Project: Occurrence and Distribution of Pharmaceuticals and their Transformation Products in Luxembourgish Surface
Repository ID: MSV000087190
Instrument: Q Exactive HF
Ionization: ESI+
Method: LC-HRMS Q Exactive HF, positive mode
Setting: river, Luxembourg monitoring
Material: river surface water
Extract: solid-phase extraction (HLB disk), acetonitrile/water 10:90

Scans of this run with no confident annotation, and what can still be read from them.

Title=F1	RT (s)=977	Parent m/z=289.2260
mz 289.2266, int 1000, ion C18H29N2O+ precursor
mz 271.1682, int 171
mz 271.1316, int 105
mz 257.1181, int 48
mz 243.1734, int 271, ion C17H23O+ (loss of CH6N2)
mz 243.1374, int 66
mz 229.1579, int 70, ion C16H21O+ (loss of C2H8N2)
mz 229.1217, int 47
mz 139.1478, int 141, ion C10H19+
mz 123.0913, int 238, ion C7H11N2+
mz 106.0649, int 603, ion C7H8N+
mz 83.0853, int 274, ion C6H11+
mz 81.0697, int 68, ion C6H9+
mz 57.0699, int 61, ion C4H9+
//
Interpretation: Best ion formula, uncertain: C18H29N2O+.
Possible structures for C18H28N2O [M+H]+ (probability): CC1CCC(C(C)C)C(C(=O)NCCc2ccccn2)C1: 0.43; something else: 0.57

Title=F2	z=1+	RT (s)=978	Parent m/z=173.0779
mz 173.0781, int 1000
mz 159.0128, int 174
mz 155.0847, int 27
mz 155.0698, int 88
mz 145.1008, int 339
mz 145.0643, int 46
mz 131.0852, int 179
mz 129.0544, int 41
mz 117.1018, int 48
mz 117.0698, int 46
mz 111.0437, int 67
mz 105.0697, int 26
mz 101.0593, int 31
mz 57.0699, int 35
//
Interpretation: Best ion formula, uncertain: C6H14NaO4+. This ion alone may not settle the call.

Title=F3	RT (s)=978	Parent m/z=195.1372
mz 195.1375, int 1000, ion C12H19O2+ precursor
mz 177.1270, int 593, ion C12H17O+ (loss of H2O)
mz 177.0907, int 197
mz 163.0749, int 233
mz 163.0384, int 401
mz 149.1321, int 389, ion C11H17+ (loss of CH2O2)
mz 135.1165, int 589, ion C10H15+ (loss of C2H4O2)
mz 135.0802, int 165, ion C9H11O+ (loss of C3H8O)
mz 133.0855, int 182
mz 121.1009, int 246, ion C9H13+ (loss of C3H6O2)
mz 107.0852, int 231, ion C8H11+ (loss of C4H8O2)
mz 95.0852, int 159, ion C7H11+
mz 93.0697, int 192, ion C7H9+
mz 89.0595, int 678
//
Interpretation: Likely formula C12H18O2 ([M+H]+, ion C12H19O2+).

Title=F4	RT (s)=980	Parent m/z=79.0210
mz 79.0210, int 1000, ion C2H7OS+ precursor
mz 63.9977, int 500
mz 62.0185, int 44
mz 61.0107, int 185, ion C2H5S+ (loss of H2O)
//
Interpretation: Best structure, with high confidence: Dimethyl sulfoxide, C[S+](C)[O-] (C2H6OS, [M+H]+).
Possible structures for C2H6OS [M+H]+ (probability): Dimethyl sulfoxide, C[S+](C)[O-]: 0.90; something else: 0.10

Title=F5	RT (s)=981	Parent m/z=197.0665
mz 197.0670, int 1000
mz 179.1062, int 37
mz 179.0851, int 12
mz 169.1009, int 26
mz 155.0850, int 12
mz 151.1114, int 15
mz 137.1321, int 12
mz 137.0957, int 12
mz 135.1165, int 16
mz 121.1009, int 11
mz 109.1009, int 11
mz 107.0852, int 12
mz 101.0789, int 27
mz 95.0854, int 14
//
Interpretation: Unassigned.

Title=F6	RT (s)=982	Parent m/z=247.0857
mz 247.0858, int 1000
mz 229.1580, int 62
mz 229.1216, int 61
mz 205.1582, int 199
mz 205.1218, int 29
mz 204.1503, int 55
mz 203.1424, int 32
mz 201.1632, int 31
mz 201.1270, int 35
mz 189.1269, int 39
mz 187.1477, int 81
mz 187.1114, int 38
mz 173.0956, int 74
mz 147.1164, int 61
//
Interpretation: No confident match or formula.

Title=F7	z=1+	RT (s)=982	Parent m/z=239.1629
mz 239.1627, int 631, ion C14H23O3+ precursor
mz 225.0540, int 717
mz 221.1530, int 776, ion C14H21O2+ (loss of H2O)
mz 221.0957, int 364
mz 211.1113, int 163
mz 203.1429, int 164, ion C14H19O+ (loss of 2 H2O)
mz 197.1324, int 175
mz 193.1583, int 226, ion C13H21O+ (loss of CH2O2)
mz 193.1008, int 1000
mz 179.1426, int 530, ion C12H19O+ (loss of C2H4O2)
mz 175.1477, int 217, ion C13H19+ (loss of CH2O2 + H2O)
mz 161.1320, int 201, ion C12H17+ (loss of C2H6O3)
mz 109.1009, int 191, ion C8H13+
mz 95.0854, int 231, ion C7H11+
//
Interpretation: Likely formula C14H22O3 ([M+H]+, ion C14H23O3+).

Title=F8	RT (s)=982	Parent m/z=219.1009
mz 219.1011, int 1000, ion C13H15O3+ precursor
mz 201.1632, int 297
mz 201.1271, int 151
mz 201.0907, int 170, ion C13H13O2+ (loss of H2O)
mz 191.1426, int 98
mz 173.1321, int 213
mz 173.0958, int 123, ion C12H13O+ (loss of CH2O2)
mz 161.1321, int 110
mz 159.1165, int 242
mz 159.0801, int 127, ion C11H11O+ (loss of C2H4O2)
mz 147.1165, int 84, ion C11H15+ (loss of C2O3)
mz 145.1009, int 159, ion C11H13+ (loss of C2H2O3)
mz 131.0852, int 81, ion C10H11+ (loss of C3H4O3)
mz 119.0852, int 90, ion C9H11+
//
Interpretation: Composition C13H15O3+; not identified further.

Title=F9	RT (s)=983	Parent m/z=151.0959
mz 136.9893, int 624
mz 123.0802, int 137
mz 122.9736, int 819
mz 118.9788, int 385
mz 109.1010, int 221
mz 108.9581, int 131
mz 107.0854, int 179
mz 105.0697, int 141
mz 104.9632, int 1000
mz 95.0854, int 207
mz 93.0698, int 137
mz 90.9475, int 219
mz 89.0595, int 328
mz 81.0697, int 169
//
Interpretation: Likely formula C6H14O4 ([M+H]+, ion C6H15O4+). Some main peaks are unassigned, so the spectrum may be mixed.

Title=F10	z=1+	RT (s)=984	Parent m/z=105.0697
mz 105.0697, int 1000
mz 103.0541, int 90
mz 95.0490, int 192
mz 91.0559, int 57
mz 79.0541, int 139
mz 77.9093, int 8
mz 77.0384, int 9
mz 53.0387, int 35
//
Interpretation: Composition C8H9+; not identified further. This scan alone may not settle the call.

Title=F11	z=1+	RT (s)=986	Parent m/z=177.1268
mz 177.1269, int 1000, ion C12H17O+ precursor
mz 159.1164, int 162, ion C12H15+ (loss of H2O)
mz 159.0800, int 236
mz 149.0957, int 66, ion C10H13O+ (loss of C2H4)
mz 149.0594, int 133
mz 135.1164, int 78, ion C10H15+ (loss of C2H2O)
mz 135.0802, int 58, ion C9H11O+ (loss of C3H6)
mz 133.1008, int 55, ion C10H13+ (loss of C2H4O)
mz 131.0852, int 96, ion C10H11+ (loss of C2H6O)
mz 121.1008, int 132, ion C9H13+ (loss of C3H4O)
mz 107.0854, int 79, ion C8H11+ (loss of C4H6O)
mz 105.0696, int 71, ion C8H9+ (loss of C4H8O)
mz 93.0698, int 57, ion C7H9+ (loss of C5H8O)
mz 91.0539, int 60, ion C7H7+ (loss of C5H10O)
//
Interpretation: Composition C12H17O+; not identified further.

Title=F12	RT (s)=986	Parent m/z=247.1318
mz 247.1319, int 1000, ion C15H19O3+ precursor
mz 229.1579, int 336
mz 229.1216, int 391, ion C15H17O2+ (loss of H2O)
mz 205.1581, int 919
mz 205.1221, int 190, ion C13H17O2+ (loss of C2H2O)
mz 204.1502, int 215
mz 201.1632, int 184
mz 201.1269, int 215, ion C14H17O+ (loss of CH2O2)
mz 189.1270, int 200, ion C13H17O+ (loss of C2H2O2)
mz 187.1476, int 441
mz 187.1112, int 215, ion C13H15O+ (loss of C2H4O2)
mz 173.1321, int 165, ion C13H17+ (loss of C2H2O3)
mz 173.0957, int 403, ion C12H13O+ (loss of C3H6O2)
mz 147.1164, int 277, ion C11H15+
//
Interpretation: Composition C15H19O3+; not identified further.

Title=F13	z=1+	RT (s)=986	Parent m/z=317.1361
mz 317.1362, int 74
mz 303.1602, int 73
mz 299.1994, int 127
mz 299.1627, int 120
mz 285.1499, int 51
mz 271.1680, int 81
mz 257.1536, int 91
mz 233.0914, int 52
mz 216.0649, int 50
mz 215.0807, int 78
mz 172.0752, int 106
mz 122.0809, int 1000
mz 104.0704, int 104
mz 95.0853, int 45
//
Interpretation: Best ion formula, uncertain: C18H21O5+. This spectrum alone may not be enough to confirm it. Some main peaks are unassigned, so the spectrum may be mixed.

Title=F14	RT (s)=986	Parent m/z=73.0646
mz 73.0646, int 637, ion C4H9O+ precursor
mz 55.0543, int 1000, ion C4H7+ (loss of H2O)
//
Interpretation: Likely formula C4H8O ([M+H]+, ion C4H9O+).
Possible structures for C4H8O [M+H]+ (probability): Butanone, CCC(C)=O: 0.47; 2-methylpropanal, CC(C)C=O: 0.11; something else: 0.42

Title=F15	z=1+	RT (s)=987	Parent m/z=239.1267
mz 225.0540, int 426
mz 221.1529, int 1000
mz 221.0954, int 675
mz 197.1317, int 350
mz 197.0955, int 362
mz 193.1581, int 399
mz 193.1004, int 399
mz 179.1424, int 519
mz 175.1477, int 387
mz 161.1321, int 387, ion C12H17+ (loss of CH2O4)
mz 161.0591, int 361, ion C10H9O2+ (loss of C3H10O2)
mz 135.1163, int 351, ion C10H15+
mz 121.1008, int 381, ion C9H13+
mz 59.0491, int 433, ion C3H7O+
//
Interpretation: Likely formula C13H18O4 ([M+H]+, ion C13H19O4+). This scan alone may not settle the call.
